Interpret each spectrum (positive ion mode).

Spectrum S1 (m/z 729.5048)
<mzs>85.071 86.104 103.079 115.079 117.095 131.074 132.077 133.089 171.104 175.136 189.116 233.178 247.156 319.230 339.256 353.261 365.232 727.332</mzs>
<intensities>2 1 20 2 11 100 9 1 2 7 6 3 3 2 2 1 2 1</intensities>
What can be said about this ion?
Ion formula probably C36H73O14+. This ion alone may not settle the call. Much of the strong signal is not assigned to this ion. Elutes at 385 s.

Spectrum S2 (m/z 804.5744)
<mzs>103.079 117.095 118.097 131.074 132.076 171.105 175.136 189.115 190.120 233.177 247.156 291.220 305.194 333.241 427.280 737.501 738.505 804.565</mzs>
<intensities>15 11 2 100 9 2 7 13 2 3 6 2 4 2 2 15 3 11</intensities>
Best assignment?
Ion formula probably C39H82NO15+. Elutes at 401 s.
Assigned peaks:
  189.115 = C9H17O4+
  247.156 = C12H23O5+
  804.565 = precursor

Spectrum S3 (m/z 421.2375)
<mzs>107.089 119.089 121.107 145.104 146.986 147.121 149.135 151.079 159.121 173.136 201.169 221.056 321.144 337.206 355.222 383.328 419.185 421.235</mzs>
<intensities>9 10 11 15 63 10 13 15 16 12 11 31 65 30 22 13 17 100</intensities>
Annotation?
[M+Na]+ of C18H39O7P: Tri(butoxyethyl)phosphate, CCCCOCCOP(=O)(OCCOCCCC)OCCOCCCC. Elutes at 417 s.

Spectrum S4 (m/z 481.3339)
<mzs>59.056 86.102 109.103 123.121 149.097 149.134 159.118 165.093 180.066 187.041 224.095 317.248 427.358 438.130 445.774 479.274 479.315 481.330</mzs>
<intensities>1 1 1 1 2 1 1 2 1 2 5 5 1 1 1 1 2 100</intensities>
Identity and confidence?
Not annotated. Elutes at 421 s.

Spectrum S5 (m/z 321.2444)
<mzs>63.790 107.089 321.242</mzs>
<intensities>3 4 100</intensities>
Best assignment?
Composition C20H33O3+; not identified further. This scan alone may not settle the call. Elutes at 448 s.

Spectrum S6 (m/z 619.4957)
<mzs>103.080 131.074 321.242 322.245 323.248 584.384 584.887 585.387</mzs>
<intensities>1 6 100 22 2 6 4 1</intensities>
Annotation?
Ion formula probably C36H68NaO6+. Elutes at 450 s.

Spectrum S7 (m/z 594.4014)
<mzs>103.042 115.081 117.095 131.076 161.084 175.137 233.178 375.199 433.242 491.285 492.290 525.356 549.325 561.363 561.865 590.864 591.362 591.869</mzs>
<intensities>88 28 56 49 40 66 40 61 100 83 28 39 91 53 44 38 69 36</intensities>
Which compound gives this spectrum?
No annotation. Elutes at 472 s.

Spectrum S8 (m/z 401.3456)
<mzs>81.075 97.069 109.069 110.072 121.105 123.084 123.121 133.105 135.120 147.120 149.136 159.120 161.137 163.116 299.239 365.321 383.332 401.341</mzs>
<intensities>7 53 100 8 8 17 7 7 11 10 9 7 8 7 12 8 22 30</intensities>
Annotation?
C27H45O2+; most likely C27H44O2 as [M+H]+. No structure assigned. Much of the strong signal is not assigned to this ion. Elutes at 495 s.

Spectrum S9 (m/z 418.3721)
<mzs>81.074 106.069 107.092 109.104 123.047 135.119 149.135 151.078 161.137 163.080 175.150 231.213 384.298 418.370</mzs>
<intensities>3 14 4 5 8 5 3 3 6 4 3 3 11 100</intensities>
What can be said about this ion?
Ion formula probably C27H48NO2+. This scan alone may not settle the call. Elutes at 497 s.

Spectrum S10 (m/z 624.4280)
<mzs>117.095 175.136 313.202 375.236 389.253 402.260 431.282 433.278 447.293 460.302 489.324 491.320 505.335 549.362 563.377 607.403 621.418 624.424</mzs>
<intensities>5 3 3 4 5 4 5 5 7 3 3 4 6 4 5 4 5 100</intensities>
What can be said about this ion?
Mass differences fit NH3 to 607.403. Ranked ion formulas (unconfirmed): C38H58NO6+, score 0.47; C33H58N3O8+, score 0.09. Elutes at 614 s.

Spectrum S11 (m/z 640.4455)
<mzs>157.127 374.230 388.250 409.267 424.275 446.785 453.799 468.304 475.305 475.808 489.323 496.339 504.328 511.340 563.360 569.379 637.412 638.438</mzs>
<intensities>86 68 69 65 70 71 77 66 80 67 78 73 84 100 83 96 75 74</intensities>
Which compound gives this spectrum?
Ion formula probably C35H62NO9+. Elutes at 688 s.

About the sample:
Species: Mus musculus
Mass spectrometer: impact
Study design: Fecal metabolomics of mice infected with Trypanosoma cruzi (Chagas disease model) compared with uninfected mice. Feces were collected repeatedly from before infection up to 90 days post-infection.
Sample metadata: extract: 50% methanol; treatment: Trypanosoma cruzi infection (CL+Luc); method: LC-MS C18 positive ESI, maXis Impact; material: feces; infection phase: post; latitude and longitude as deposited: 32.84 N, 117.26 W; time: day 90 post-infection; health: Chagas disease (infected)
